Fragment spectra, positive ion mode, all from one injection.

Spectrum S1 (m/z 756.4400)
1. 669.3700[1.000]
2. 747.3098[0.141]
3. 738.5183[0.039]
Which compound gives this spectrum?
Formula candidates: C35H66NO16+, score 0.11. It comes off at 496 s.

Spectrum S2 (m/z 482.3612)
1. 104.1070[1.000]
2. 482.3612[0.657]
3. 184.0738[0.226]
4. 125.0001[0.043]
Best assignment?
Probably LPC O-16:0, C24H52NO6P, as [M+H]+. It comes off at 495 s.
Annotated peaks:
- 104.1070: C5H14NO+
- 125.0001: C2H6O4P+
- 184.0738: C5H15NO4P+
- 482.3612: C24H53NO6P+ precursor

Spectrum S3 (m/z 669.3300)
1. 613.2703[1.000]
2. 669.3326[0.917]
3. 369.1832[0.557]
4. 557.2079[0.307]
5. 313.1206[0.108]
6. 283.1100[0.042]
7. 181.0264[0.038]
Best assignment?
Formula candidates: C41H46N2NaO5+, score 0.40. Losses from the precursor: C4H8 to 613.2703. It comes off at 501 s.

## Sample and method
Source: Homo sapiens
Acquired on: LTQ Velos ETD
Study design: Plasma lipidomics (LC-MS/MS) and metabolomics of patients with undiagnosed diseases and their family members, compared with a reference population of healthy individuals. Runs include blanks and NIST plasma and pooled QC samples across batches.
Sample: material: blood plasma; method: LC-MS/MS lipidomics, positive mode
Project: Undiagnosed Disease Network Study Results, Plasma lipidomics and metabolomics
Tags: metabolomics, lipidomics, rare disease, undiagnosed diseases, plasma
